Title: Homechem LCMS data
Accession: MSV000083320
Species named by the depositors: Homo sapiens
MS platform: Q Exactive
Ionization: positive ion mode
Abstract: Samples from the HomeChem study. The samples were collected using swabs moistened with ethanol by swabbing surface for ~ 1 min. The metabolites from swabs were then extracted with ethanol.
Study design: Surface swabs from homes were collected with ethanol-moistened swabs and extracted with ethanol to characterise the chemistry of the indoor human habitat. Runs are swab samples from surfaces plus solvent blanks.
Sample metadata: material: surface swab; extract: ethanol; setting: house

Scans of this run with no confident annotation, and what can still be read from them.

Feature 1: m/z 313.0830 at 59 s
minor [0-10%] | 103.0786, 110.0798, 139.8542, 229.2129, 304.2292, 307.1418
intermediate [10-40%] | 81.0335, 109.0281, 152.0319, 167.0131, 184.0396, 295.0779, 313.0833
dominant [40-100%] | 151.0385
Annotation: Tentatively Glutamyl-S-allylcysteine, C=CCSCC(NC(=O)CCC(N)C(=O)O)C(=O)O or a related isomer (C11H18N2O5S, [M+Na]+). This ion alone may not settle the call.
Fragment ions: 81.0335 C5H5O+ | 109.0281 C6H5O2+ | 151.0385 C8H7O3+ | 152.0319 C5H7NNaO3+ | 184.0396 C6H11NNaO2S+ | 313.0833 C11H18N2NaO5S+ (precursor)

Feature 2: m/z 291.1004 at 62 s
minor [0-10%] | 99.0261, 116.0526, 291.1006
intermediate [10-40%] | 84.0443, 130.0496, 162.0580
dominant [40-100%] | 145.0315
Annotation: Tentatively CC=CSCC(NC(=O)CCC(N)C(=O)O)C(=O)O (C11H18N2O5S, [M+H]+).
Fragment ions: 84.0443 C4H6NO+ | 99.0261 C5H7S+ | 116.0526 C5H10NS+ | 130.0496 C5H8NO3+ | 145.0315 C6H9O2S+ | 162.0580 C6H12NO2S+ | 291.1006 C11H19N2O5S+ (precursor)
Candidates for C11H18N2O5S [M+H]+, with the chance of each: CC=CSCC(NC(=O)CCC(N)C(=O)O)C(=O)O (0.66) | none of these (0.34)

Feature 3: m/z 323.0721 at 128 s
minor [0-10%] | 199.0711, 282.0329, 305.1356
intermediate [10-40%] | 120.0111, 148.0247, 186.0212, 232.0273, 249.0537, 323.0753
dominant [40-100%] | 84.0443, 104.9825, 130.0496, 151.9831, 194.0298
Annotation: Likely gamma-glutamyl-S-allylmercaptocysteine, C=CCSSCC(NC(=O)CCC(N)C(=O)O)C(=O)O (C11H18N2O5S2, [M+H]+).
Fragment ions: 84.0443 C4H6NO+ | 120.0111 C3H6NO2S+ | 130.0496 C5H8NO3+ (*C(=O)CCC(N)C(=O)O) | 151.9831 C3H6NO2S2+ | 186.0212 C7H8NO3S+ | 194.0298 C6H12NO2S2+ (*NC(CSSCC=C)C(=O)O) | 199.0711 C8H11N2O4+ | 232.0273 C8H10NO5S+ | 249.0537 C8H13N2O5S+ (*SCC(NC(=O)CCC(N)C(=O)O)C(=O)O) | 323.0753 C11H19N2O5S2+ (precursor)
Candidates for C11H18N2O5S2 [M+H]+, with the chance of each: gamma-glutamyl-S-allylmercaptocysteine, C=CCSSCC(NC(=O)CCC(N)C(=O)O)C(=O)O (0.72) | none of these (0.28)

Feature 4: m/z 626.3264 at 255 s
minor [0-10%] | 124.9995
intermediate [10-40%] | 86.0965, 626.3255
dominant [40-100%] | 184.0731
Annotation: Formula candidates: C33H49NNaO9+, score 0.12. Low-mass fragments fit 86.0965 C5H12N+.

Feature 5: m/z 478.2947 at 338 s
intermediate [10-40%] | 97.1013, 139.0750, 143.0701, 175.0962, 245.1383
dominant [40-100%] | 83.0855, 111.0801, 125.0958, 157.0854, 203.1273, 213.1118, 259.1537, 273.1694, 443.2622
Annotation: Low-mass fragments fit 157.0854 C8H13O3+, 143.0701 C7H11O3+, 111.0801 C7H11O+, 97.1013 C7H13+, 83.0855 C6H11+.

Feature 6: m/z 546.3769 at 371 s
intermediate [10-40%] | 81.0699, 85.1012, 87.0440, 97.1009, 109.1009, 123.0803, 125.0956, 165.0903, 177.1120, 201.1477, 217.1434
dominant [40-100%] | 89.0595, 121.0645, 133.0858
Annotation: Low-mass fragments fit 133.0858 C6H13O3+, 123.0803 C8H11O+, 121.0645 C8H9O+, 109.1009 C8H13+, 97.1009 C7H13+, 89.0595 C4H9O2+, 87.0440 C4H7O2+, 85.1012 C6H13+, 81.0699 C6H9+. Commonly read as 133.0858 (polyethylene glycol unit), 89.0595 (polyethylene glycol unit), though other structures fit.

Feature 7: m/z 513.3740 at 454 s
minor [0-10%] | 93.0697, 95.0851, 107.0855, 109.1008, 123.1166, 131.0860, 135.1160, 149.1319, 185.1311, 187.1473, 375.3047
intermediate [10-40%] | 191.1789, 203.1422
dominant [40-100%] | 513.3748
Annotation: Low-mass fragments fit 149.1319 C11H17+, 135.1160 C10H15+, 123.1166 C9H15+, 109.1008 C8H13+, 107.0855 C8H11+, 95.0851 C7H11+, 93.0697 C7H9+.

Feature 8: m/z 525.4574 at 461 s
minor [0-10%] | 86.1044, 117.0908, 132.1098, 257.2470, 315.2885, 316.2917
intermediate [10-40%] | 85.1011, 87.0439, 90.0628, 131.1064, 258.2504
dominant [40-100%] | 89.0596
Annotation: Low-mass fragments fit 131.1064 C7H15O2+, 89.0596 C4H9O2+, 87.0439 C4H7O2+, 85.1011 C6H13+. Commonly read as 89.0596 (polyethylene glycol unit), though other structures fit.

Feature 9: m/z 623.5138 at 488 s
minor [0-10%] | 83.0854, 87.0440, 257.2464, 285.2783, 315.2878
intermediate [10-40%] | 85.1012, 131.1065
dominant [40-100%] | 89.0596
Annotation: Low-mass fragments fit 131.1065 C7H15O2+, 89.0596 C4H9O2+, 87.0440 C4H7O2+, 85.1012 C6H13+, 83.0854 C6H11+. Commonly read as 89.0596 (polyethylene glycol unit), though other structures fit.
